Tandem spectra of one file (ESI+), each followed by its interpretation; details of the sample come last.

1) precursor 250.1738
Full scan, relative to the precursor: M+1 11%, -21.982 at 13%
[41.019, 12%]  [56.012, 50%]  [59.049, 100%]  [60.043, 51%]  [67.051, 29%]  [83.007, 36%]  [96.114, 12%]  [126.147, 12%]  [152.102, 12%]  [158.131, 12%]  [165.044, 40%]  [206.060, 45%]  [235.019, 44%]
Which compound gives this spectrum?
Small ions: 60.043 C2H6NO+, 59.049 C3H7O+, 56.012 C2H2NO+. Observed at 1117 s. CE 20.

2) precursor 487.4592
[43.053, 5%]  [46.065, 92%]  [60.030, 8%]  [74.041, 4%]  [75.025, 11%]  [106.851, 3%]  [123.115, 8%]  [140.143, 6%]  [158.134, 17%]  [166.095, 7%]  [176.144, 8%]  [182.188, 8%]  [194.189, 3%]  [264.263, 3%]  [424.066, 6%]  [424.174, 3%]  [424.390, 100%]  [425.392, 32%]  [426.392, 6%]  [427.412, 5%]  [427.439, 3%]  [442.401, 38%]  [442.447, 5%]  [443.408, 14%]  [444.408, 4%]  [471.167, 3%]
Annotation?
Ranked ion formulas (unconfirmed): C32H59N2O+ (score 0.34, explains 81%). Neutral losses: C2H7N to 442.401. Small ions: 140.143 C9H18N+, 46.065 C2H8N+. The spectrum may be mixed. Observed at 1115 s. CE 20.

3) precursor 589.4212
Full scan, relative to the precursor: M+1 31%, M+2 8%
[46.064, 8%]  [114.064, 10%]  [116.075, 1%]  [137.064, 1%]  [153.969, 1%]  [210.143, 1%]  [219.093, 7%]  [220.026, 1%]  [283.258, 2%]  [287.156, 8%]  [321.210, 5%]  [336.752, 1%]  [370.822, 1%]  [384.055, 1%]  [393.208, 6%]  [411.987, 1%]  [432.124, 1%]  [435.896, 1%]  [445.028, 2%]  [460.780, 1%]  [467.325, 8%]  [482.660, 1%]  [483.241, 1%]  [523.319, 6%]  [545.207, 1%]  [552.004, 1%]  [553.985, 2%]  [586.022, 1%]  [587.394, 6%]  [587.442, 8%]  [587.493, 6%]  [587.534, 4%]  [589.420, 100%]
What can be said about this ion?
Small ions: 114.064 C4H8N3O+, 46.064 C2H8N+. Observed at 1102 s. CE 20.

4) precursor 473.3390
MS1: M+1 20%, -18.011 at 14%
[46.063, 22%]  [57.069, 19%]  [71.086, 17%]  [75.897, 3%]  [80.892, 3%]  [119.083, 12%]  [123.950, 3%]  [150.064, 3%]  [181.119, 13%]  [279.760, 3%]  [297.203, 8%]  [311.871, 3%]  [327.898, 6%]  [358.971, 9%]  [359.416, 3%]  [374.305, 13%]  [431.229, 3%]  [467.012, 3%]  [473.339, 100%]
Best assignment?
Ranked ion formulas (unconfirmed): C25H49N2O4S+ (score 0.08, explains 60%). Small ions: 71.086 C5H11+, 57.069 C4H9+, 46.063 C2H8N+. Observed at 1109 s. CE 20.

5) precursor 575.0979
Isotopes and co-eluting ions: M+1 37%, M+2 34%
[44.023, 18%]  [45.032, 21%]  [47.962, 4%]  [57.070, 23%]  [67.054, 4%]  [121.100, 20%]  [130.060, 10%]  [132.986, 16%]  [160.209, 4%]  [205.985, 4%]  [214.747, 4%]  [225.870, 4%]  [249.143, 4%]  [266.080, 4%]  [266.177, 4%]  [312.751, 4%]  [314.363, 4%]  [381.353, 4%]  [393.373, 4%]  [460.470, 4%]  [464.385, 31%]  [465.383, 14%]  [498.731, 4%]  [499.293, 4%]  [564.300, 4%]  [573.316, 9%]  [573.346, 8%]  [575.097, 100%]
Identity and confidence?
Small ions: 57.070 C4H9+, 45.032 C2H5O+. Observed at 1092 s. CE 20.

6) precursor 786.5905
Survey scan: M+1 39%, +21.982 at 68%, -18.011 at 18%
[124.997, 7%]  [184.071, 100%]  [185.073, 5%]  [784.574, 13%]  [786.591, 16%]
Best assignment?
The ion is C44H85NO8P+. A better scan would help confirm this. (p = 0.90). Observed at 1099 s. CE 20.
Assigned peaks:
- 184.071 C5H15NO4P+
- 786.591 C44H85NO8P+ (precursor)

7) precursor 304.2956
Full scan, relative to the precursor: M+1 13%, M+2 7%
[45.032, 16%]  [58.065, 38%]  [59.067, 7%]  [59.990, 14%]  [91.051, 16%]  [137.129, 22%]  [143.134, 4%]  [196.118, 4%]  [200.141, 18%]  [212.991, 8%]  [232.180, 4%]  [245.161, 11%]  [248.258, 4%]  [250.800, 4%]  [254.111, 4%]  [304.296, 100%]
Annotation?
Best ion formula, uncertain: C21H38N+. A better scan would help confirm this. Observed at 1119 s. CE 20.

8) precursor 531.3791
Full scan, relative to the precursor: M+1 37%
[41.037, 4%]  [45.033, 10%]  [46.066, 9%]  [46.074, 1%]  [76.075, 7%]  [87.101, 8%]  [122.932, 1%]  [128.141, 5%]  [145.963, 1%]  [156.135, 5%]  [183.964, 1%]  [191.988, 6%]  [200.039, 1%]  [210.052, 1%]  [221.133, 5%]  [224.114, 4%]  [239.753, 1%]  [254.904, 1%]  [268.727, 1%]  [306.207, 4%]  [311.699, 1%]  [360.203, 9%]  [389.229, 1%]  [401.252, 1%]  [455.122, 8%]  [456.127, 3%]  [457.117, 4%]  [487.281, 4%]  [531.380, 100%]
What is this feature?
Small ions: 128.141 C8H18N+, 76.075 C3H10NO+, 46.066 C2H8N+, 45.033 C2H5O+, 41.037 C3H5+. Observed at 1122 s. CE 20.

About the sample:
Species: Homo sapiens
Acquired on: Bruker TIMS tof MS
Study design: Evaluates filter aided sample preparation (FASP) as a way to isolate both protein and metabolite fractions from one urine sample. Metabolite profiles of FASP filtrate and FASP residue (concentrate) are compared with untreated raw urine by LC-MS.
Extract: FASP filtrate
Material: urine
Sample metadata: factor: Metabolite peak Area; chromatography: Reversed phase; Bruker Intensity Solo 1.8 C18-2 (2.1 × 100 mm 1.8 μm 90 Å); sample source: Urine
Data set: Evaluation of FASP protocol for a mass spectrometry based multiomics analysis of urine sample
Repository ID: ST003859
